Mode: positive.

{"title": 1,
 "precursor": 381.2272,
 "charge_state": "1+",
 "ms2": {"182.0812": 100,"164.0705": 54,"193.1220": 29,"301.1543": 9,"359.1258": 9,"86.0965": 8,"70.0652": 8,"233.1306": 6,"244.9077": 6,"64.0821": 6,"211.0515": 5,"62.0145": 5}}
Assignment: Fragments with one fitting formula: 86.0965 C5H12N+, 70.0652 C4H8N+. Retention 3.2 min.

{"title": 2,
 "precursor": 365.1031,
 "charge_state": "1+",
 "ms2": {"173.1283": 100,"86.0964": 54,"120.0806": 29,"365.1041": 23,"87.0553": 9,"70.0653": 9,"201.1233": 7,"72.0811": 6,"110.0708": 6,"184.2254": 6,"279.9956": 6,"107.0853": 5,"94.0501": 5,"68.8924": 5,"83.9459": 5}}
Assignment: Fragments with one fitting formula: 173.1283 C8H17N2O2+, 120.0806 C8H10N+, 110.0708 C5H8N3+, 107.0853 C8H11+, 87.0553 C3H7N2O+, 86.0964 C5H12N+, 72.0811 C4H10N+, 70.0653 C4H8N+. Retention 3.0 min.

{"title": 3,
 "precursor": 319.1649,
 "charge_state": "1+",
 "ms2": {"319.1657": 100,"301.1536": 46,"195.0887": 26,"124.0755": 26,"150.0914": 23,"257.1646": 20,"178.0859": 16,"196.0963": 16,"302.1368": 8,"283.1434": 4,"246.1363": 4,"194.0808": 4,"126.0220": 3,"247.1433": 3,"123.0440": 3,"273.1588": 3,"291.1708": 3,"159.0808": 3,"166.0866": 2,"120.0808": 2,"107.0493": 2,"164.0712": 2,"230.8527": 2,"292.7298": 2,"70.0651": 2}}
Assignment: The ion is C17H23N2O4+. Retention 3.1 min.
Peak formulas, by exact mass: 319.1657 precursor; 291.1708 C16H23N2O3+ (CO lost); 283.1434 C17H19N2O2+ (2 H2O lost); 273.1588 C16H21N2O2+ (CH2O2 lost); 257.1646 C16H21N2O+ (CH2O3 lost); 247.1433 C14H19N2O2+ (C3H4O2 lost); 196.0963 C10H14NO3+; 195.0887 C10H13NO3+•; 194.0808 C10H12NO3+; 178.0859 C10H12NO2+; 166.0866 C9H12NO2+; 164.0712 C9H10NO2+; 159.0808 C11H11O+; 150.0914 C9H12NO+; 124.0755 C7H10NO+; 123.0440 C7H7O2+; 120.0808 C8H10N+; 107.0493 C7H7O+; 70.0651 C4H8N+

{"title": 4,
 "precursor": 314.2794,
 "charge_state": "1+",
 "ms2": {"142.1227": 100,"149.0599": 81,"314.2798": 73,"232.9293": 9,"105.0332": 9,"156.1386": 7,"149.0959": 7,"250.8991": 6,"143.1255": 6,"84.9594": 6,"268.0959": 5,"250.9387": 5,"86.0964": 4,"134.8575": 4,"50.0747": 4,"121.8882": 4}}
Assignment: Fragments with one fitting formula: 156.1386 C9H18NO+, 142.1227 C8H16NO+. Tentative formulas, best first: C17H36N3O2+, score 0.16. Retention 3.0 min.

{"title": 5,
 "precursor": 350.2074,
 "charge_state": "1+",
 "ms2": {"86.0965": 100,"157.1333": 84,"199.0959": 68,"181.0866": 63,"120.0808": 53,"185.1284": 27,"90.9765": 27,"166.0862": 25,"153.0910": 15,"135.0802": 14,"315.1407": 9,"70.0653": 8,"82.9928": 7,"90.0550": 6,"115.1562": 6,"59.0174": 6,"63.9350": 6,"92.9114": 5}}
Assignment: [M+H]+ of C18H27N3O4; a weak lead is Ala-Leu-Phe, CC(C)CC(NC(=O)C(C)N)C(=O)NC(Cc1ccccc1)C(=O)O or something close to it. Likely class: Polypeptides. Retention 3.1 min.
Peak formulas, by exact mass: 199.0959 C10H15O4+; 185.1284 C9H17N2O2+; 181.0866 C10H13O3+; 166.0862 C9H12NO2+; 157.1333 C8H17N2O+; 153.0910 C9H13O2+; 135.0802 C9H11O+; 120.0808 C8H10N+; 90.0550 C3H8NO2+; 86.0965 C5H12N+; 70.0653 C4H8N+
Possible structures for C18H27N3O4 [M+H]+ (probability): Ala-Leu-Phe, CC(C)CC(NC(=O)C(C)N)C(=O)NC(Cc1ccccc1)C(=O)O 0.07; Ala-Ile-Phe, CCC(C)C(NC(=O)C(C)N)C(=O)NC(Cc1ccccc1)C(=O)O 0.04; something else 0.89

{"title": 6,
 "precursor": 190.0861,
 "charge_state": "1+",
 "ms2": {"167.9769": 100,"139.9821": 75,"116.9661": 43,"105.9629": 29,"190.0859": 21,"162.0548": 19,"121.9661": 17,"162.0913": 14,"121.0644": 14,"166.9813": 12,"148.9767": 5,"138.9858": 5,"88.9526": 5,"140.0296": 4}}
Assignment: Tentative composition C11H12NO2+. A better scan would help confirm this. Some main peaks are unassigned, so the spectrum may be mixed. Retention 3.1 min.

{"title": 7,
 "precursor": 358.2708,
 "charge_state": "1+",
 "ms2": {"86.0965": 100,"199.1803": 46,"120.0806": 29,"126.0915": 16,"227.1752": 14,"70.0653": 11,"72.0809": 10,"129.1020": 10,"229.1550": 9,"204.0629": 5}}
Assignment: Likely formula C18H35N3O4 ([M+H]+, ion C18H36N3O4+). Retention 3.2 min.
Peak formulas, by exact mass: 229.1550 C11H21N2O3+; 227.1752 C12H23N2O2+; 199.1803 C11H23N2O+; 129.1020 C6H13N2O+; 126.0915 C7H12NO+; 120.0806 C8H10N+; 86.0965 C5H12N+; 72.0809 C4H10N+; 70.0653 C4H8N+
Possible structures for C18H35N3O4 [M+H]+ (probability): Leu-leu-leu, CC(C)CC(N)C(=O)NC(CC(C)C)C(=O)NC(CC(C)C)C(=O)O 0.15; Ile-Ile-Ile, CCC(C)C(N)C(=O)NC(C(=O)NC(C(=O)O)C(C)CC)C(C)CC 0.04; something else 0.81

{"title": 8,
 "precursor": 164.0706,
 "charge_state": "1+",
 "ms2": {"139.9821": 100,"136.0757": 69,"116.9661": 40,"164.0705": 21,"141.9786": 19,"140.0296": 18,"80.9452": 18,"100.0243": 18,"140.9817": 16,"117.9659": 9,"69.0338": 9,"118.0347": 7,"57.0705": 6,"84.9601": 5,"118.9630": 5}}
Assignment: The ion is C9H10NO2+. Another ion of the same compound would help confirm this. Some main peaks are unassigned, so the spectrum may be mixed. Retention 3.1 min.

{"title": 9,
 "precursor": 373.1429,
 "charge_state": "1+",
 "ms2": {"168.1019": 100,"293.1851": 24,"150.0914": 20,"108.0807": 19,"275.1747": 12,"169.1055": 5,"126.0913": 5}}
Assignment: Fragments with one fitting formula: 168.1019 C9H14NO2+, 150.0914 C9H12NO+, 126.0913 C7H12NO+, 108.0807 C7H10N+. Tentative formulas, best first: C16H25N2O6S+, score 0.36. Retention 3.2 min.

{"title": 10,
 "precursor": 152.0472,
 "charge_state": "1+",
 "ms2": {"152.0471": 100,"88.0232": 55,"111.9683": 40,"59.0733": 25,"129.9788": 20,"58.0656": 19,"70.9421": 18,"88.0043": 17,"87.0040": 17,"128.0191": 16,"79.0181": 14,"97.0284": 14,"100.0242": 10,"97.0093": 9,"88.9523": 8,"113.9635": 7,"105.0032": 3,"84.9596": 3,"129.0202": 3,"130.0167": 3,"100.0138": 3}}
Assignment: The ion is C6H11KNO+. Another ion of the same compound would help confirm this. Some main peaks are unassigned, so the spectrum may be mixed. Retention 3.2 min.

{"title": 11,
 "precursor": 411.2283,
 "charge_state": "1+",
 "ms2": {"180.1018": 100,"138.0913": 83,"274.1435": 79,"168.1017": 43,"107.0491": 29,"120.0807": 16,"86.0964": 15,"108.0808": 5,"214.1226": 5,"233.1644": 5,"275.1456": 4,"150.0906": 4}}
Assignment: Likely formula C24H30N2O4 ([M+H]+, ion C24H31N2O4+). Retention 3.1 min.
Peak formulas, by exact mass: 274.1435 C16H20NO3+; 233.1644 C14H21N2O+; 214.1226 C14H16NO+; 180.1018 C10H14NO2+; 168.1017 C9H14NO2+; 150.0906 C9H12NO+; 138.0913 C8H12NO+; 120.0807 C8H10N+; 108.0808 C7H10N+; 107.0491 C7H7O+; 86.0964 C5H12N+

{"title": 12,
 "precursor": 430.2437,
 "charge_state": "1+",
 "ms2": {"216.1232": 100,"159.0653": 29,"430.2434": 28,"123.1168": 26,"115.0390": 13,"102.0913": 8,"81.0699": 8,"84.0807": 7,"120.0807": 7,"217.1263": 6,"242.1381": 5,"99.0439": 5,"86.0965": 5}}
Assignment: [M+H]+ of C21H35NO8, probably COC(=O)CCC(=O)OCCN1C(C)(C)CC(OC(=O)CCC(=O)OC)CC1(C)C. Likely class: Carboxylic acids and derivatives. Retention 3.1 min.
Peak formulas, by exact mass: 430.2434 precursor; 242.1381 C12H20NO4+; 216.1232 C10H18NO4+; 159.0653 C7H11O4+ (*CCOC(=O)CCC(=O)OC); 123.1168 C9H15+; 120.0807 C8H10N+; 115.0390 C5H7O3+ (*C(=O)CCC(=O)OC); 102.0913 C5H12NO+; 99.0439 C5H7O2+; 86.0965 C5H12N+; 84.0807 C5H10N+ tetrahydropyridinium (piperidine type); 81.0699 C6H9+
Possible structures for C21H35NO8 [M+H]+ (probability): COC(=O)CCC(=O)OCCN1C(C)(C)CC(OC(=O)CCC(=O)OC)CC1(C)C 0.78; something else 0.22

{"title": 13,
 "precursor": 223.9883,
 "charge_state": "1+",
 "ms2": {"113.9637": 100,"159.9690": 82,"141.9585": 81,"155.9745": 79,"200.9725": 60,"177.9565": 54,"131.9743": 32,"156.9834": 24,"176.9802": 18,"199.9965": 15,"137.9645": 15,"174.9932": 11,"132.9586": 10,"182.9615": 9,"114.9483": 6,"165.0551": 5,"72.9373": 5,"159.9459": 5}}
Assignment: Likely inorganic or metal-containing ion. Retention 3.0 min.

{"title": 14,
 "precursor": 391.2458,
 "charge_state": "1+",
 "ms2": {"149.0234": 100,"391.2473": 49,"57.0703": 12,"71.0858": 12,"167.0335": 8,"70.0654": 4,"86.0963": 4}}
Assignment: Fragments with one fitting formula: 71.0858 C5H11+, 57.0703 C4H9+. Retention 3.1 min.

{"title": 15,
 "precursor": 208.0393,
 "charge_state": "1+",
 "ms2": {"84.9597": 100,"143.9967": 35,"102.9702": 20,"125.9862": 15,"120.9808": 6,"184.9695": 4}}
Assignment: Reads as calcium adduct ion (CaC7H10N3O2+). Retention 3.0 min.

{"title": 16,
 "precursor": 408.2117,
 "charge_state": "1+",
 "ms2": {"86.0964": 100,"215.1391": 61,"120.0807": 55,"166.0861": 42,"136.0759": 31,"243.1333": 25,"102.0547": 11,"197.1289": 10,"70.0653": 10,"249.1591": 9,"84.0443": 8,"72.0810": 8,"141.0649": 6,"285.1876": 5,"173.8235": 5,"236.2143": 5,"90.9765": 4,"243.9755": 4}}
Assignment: [M+H]+ of C20H29N3O6; a weak lead is Glu-Ile-Phe, CCC(C)C(NC(=O)C(N)CCC(=O)O)C(=O)NC(Cc1ccccc1)C(=O)O or something close to it. Likely class: Polypeptides. Retention 3.0 min.
Peak formulas, by exact mass: 249.1591 C14H21N2O2+; 243.1333 C11H19N2O4+; 215.1391 C10H19N2O3+; 197.1289 C10H17N2O2+; 166.0861 C9H12NO2+; 141.0649 C6H9N2O2+; 136.0759 C8H10NO+; 120.0807 C8H10N+; 102.0547 C4H8NO2+; 86.0964 C5H12N+; 84.0443 C4H6NO+; 72.0810 C4H10N+; 70.0653 C4H8N+
Possible structures for C20H29N3O6 [M+H]+ (probability): Glu-Leu-Phe, CC(C)CC(NC(=O)C(N)CCC(=O)O)C(=O)NC(Cc1ccccc1)C(=O)O 0.30; Glu-Ile-Phe, CCC(C)C(NC(=O)C(N)CCC(=O)O)C(=O)NC(Cc1ccccc1)C(=O)O 0.28; something else 0.42

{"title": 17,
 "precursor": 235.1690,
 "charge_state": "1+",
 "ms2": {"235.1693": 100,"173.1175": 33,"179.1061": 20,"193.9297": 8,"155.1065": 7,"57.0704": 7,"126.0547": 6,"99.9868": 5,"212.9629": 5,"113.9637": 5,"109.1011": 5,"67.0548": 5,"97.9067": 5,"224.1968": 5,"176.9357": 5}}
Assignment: Likely formula C15H22O2 ([M+H]+, ion C15H23O2+). Retention 3.0 min.

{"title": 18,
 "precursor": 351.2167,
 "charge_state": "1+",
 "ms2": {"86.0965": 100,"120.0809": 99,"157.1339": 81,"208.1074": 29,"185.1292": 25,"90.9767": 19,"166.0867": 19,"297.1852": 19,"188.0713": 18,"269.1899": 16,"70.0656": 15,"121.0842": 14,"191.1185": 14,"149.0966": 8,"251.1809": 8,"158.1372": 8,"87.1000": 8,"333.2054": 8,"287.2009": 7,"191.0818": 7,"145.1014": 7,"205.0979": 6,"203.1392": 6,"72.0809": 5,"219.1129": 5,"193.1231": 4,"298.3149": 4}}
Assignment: Losses from the precursor: 3 H2O to 297.1852. Fragments with one fitting formula: 157.1339 C8H17N2O+, 145.1014 C11H13+, 120.0809 C8H10N+, 86.0965 C5H12N+, 70.0656 C4H8N+. Retention 3.0 min.

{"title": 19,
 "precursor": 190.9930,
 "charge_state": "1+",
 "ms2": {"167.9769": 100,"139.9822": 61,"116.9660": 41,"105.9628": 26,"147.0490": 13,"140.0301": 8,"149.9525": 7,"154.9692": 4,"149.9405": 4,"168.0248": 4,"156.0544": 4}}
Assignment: Likely inorganic or metal-containing ion. Retention 3.0 min.

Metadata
Source: Mus musculus
Mass spectrometer: Q Exactive
Preparation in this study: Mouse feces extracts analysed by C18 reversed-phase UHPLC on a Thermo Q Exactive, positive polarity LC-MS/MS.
This injection: genotype: wild type; material: feces; medium: high-fat diet
Dataset: SEED - Fpr1
